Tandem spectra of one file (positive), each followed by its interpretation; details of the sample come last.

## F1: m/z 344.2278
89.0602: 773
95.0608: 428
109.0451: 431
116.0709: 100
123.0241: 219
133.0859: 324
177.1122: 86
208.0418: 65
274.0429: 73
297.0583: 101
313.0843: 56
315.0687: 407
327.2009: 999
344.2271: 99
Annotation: Ion formula C14H34NO8+; adduct and structure open. Observed at 295 s.

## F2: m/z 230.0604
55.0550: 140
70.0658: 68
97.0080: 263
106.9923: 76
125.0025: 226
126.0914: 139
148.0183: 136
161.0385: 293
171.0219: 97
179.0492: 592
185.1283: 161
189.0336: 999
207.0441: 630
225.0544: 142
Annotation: By mass alone: 126.0914 C7H12NO+, 70.0658 C4H8N+. No confident formula. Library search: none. Observed at 295 s.

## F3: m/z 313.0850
108.0446: 51 = C6H6NO+
130.0497: 77 = C5H8NO3+ from *CC(NC(C)=O)C(=O)O
140.0163: 692 = C6H6NOS+
149.0054: 64 = C8H5OS+
162.0220: 45 = C5H8NO3S+ from *SCC(NC(C)=O)C(=O)O
166.0320: 660 = C8H8NOS+
182.0269: 285 = C8H8NO2S+ from *Sc1cc(NC(C)=O)ccc1O
194.0268: 69 = C9H8NO2S+
208.0424: 999 = C10H10NO2S+
225.0688: 179
253.0638: 74
271.0742: 212
295.0745: 185 = C13H15N2O4S+ (loss of H2O)
313.0848: 383 = precursor
Annotation: Likely Acetaminophen mercapturate, CC(=O)Nc1ccc(O)c(SCC(NC(C)=O)C(=O)O)c1 (C13H16N2O5S, [M+H]+). Likely class: Carboxylic acids and derivatives. Estimated probability 0.75. Observed at 296 s.
Candidates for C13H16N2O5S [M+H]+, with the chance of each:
  Acetaminophen mercapturate, CC(=O)Nc1ccc(O)c(SCC(NC(C)=O)C(=O)O)c1 0.75
  other 0.25

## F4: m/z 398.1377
87.0269: 75 = C4H7S+
107.0496: 171 = C7H7O+
114.0374: 258 = C5H8NS+
127.0504: 102 = C5H7N2O2+
134.0600: 86 = C8H8NO+
160.0426: 362 = C6H10NO2S+
162.0547: 81 = C9H8NO2+
184.0733: 128 = C9H12O4+•
187.0539: 72
194.0809: 71 = C10H12NO3+
255.0434: 86 = C10H11N2O4S+
349.0852: 377 = C16H17N2O5S+ (loss of CH7NO)
381.1107: 999
398.1372: 311 = precursor
Annotation: Ion formula C17H24N3O6S+; adduct and structure open. Estimated probability 0.97. Observed at 296 s.
Candidates, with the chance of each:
  COC(=O)C(NC(=O)C(N)c1ccc(O)cc1)C1NC(C(=O)O)C(C)(C)S1 as [M+H]+ 0.30
  COC1(NC(=O)COc2ccccc2)C(=O)N2C(C(=O)O)C(C)(C)SC21 as [M+NH4]+ 0.09
  other 0.61

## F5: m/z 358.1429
59.0498: 52 = C3H7O+
87.0447: 226 = C4H7O2+
89.0602: 480 = C4H9O2+
96.9473: 49
103.0393: 537 = C4H7O3+
116.0704: 61 = C5H10NO2+
131.0708: 80 = C6H11O3+
133.0858: 190 = C6H13O3+
140.0164: 149 = C6H6NOS+
147.0650: 73 = C6H11O4+
166.0319: 122 = C8H8NOS+
208.0425: 276 = C10H10NO2S+
313.0849: 387
341.1801: 999
Annotation: C15H24N3O5S+; most likely C15H20N2O5S as [M+NH4]+. No structure assigned. Likely class: Carboxylic acids and derivatives. Estimated probability 0.95. Observed at 297 s.

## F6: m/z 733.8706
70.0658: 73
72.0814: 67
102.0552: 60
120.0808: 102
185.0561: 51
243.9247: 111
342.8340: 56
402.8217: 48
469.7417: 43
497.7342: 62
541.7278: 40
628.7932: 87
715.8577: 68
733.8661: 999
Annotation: By mass alone: 120.0808 C8H10N+, 102.0552 C4H8NO2+, 72.0814 C4H10N+, 70.0658 C4H8N+. Commonly read as 120.0808 (phenylalanine immonium), 70.0658 (proline immonium), though other structures fit. No confident formula. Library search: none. Observed at 297 s.

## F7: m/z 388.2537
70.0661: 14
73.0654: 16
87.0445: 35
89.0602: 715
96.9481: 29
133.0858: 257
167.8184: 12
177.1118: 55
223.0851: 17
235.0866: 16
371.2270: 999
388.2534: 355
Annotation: Ion formula C16H38NO9+; adduct and structure open. Observed at 298 s.

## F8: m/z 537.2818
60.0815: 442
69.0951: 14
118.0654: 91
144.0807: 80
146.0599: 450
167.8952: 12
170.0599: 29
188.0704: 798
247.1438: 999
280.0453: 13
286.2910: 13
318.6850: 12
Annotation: By mass alone: 144.0807 C10H10N+, 118.0654 C8H8N+. No confident formula. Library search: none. Observed at 298 s.

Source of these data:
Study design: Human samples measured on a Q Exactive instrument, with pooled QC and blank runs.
Run type: pooled QC
Method: Q Exactive
Project: data grenoble-08-06-2020-blabla
Repository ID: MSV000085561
